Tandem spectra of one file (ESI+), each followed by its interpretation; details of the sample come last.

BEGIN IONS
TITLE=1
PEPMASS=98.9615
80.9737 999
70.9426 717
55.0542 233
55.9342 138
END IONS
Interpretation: Reads as inorganic or metal-containing ion.

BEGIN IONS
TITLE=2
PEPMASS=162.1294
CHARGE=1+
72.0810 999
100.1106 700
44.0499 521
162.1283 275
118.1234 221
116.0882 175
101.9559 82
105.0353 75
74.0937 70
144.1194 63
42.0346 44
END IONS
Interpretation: Mass differences fit C2H6O to 116.0882. Low-mass fragments fit 72.0810 C4H10N+, 44.0499 C2H6N+.

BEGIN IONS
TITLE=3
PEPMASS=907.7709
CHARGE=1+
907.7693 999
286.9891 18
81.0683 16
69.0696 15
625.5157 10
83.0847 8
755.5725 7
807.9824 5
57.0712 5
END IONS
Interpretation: Best ion formula, uncertain: C54H103N2O8+.

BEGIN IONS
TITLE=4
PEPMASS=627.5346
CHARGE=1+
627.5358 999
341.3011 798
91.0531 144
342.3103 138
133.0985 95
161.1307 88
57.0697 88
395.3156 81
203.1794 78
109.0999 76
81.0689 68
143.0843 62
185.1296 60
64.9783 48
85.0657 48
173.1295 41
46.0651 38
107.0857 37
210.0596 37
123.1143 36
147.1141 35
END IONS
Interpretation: Best ion formula, uncertain: C41H71O4+.

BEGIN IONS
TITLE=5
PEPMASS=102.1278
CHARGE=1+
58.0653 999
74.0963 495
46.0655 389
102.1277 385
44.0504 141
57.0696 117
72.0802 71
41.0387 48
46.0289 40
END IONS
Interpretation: Likely Triethylamine, CCN(CC)CC (C6H15N, [M+H]+). Likely class: Organonitrogen compounds.
Possible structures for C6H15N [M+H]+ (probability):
- Triethylamine, CCN(CC)CC 0.80
- other 0.20
Assigned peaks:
- 41.0387 C3H5+ loss of C3H11N
- 44.0504 C2H6N+ loss of C4H10
- 46.0655 C2H8N+ loss of C4H8
- 57.0696 C4H9+ loss of C2H7N
- 58.0653 C3H8N+ loss of C3H8
- 72.0802 C4H10N+ loss of C2H6
- 74.0963 C4H12N+ loss of C2H4
- 102.1277 C6H16N+ (precursor)

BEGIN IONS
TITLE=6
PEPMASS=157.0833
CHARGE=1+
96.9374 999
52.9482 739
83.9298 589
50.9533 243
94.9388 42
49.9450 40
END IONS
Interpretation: Reads as inorganic or metal-containing ion.

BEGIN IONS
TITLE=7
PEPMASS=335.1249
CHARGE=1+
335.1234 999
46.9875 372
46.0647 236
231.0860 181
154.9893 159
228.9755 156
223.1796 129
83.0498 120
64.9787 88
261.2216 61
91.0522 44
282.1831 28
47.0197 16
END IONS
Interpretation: Low-mass fragments fit 83.0498 C5H7O+, 46.0647 C2H8N+.

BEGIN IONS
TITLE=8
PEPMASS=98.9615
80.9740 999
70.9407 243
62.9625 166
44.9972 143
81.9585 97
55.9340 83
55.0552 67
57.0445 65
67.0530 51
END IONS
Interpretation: Reads as inorganic or metal-containing ion.

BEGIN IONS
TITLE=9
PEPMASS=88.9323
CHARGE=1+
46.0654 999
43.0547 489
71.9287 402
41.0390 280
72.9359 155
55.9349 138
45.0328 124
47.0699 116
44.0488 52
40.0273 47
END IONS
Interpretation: Reads as iron adduct ion (FeHO2+).

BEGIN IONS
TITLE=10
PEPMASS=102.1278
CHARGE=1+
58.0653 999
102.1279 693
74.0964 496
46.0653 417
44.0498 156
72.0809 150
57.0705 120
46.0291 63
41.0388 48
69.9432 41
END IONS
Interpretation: Likely Triethylamine, CCN(CC)CC (C6H15N, [M+H]+). Likely class: Organonitrogen compounds.
Possible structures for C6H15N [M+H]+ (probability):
- Triethylamine, CCN(CC)CC 0.80
- other 0.20
Assigned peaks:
- 41.0388 C3H5+ loss of C3H11N
- 44.0498 C2H6N+ loss of C4H10
- 46.0653 C2H8N+ loss of C4H8
- 57.0705 C4H9+ loss of C2H7N
- 58.0653 C3H8N+ loss of C3H8
- 72.0809 C4H10N+ loss of C2H6
- 74.0964 C4H12N+ loss of C2H4
- 102.1279 C6H16N+ (precursor)

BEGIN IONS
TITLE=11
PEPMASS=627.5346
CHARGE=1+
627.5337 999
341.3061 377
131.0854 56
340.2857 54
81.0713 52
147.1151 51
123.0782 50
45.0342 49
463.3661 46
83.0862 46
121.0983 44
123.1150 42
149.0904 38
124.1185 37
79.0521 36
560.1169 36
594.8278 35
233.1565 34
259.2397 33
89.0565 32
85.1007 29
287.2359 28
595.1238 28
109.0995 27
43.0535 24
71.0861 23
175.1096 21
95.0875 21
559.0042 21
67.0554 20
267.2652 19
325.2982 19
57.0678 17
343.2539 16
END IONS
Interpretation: Best ion formula, uncertain: C41H71O4+.
Assigned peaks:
- 43.0535 C3H7+
- 45.0342 C2H5O+
- 71.0861 C5H11+
- 83.0862 C6H11+
- 85.1007 C6H13+
- 131.0854 C10H11+
- 259.2397 C19H31+
- 287.2359 C20H31O+
- 341.3061 C21H41O3+
- 627.5337 C41H71O4+ (precursor)

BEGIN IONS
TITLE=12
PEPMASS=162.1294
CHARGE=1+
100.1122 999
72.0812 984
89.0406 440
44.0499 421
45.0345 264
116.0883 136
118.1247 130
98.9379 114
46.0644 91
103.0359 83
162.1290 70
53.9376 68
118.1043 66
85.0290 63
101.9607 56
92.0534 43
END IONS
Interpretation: Mass differences fit C2H6O to 116.0883. Low-mass fragments fit 100.1122 C6H14N+, 46.0644 C2H8N+, 44.0499 C2H6N+.

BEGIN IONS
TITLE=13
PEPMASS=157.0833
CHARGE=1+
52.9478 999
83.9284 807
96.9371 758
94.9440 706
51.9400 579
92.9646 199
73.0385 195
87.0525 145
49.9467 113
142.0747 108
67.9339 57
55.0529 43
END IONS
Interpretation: Reads as inorganic or metal-containing ion.

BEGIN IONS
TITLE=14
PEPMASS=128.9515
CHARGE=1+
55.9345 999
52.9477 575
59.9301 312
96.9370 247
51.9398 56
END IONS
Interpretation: Reads as inorganic or metal-containing ion.

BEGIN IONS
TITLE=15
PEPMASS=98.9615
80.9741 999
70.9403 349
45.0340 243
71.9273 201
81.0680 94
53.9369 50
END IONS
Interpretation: Reads as inorganic or metal-containing ion.

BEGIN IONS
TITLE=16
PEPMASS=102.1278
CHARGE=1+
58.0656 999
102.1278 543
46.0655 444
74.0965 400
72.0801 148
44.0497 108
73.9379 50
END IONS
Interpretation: Likely Triethylamine, CCN(CC)CC (C6H15N, [M+H]+). Likely class: Organonitrogen compounds.
Possible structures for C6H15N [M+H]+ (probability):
- Triethylamine, CCN(CC)CC 0.80
- other 0.20
Assigned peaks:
- 44.0497 C2H6N+ loss of C4H10
- 46.0655 C2H8N+ loss of C4H8
- 58.0656 C3H8N+ loss of C3H8
- 72.0801 C4H10N+ loss of C2H6
- 74.0965 C4H12N+ loss of C2H4
- 102.1278 C6H16N+ (precursor)

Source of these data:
Species: Homo sapiens
Acquired on: 6545 Q-TOF LC/MS
Data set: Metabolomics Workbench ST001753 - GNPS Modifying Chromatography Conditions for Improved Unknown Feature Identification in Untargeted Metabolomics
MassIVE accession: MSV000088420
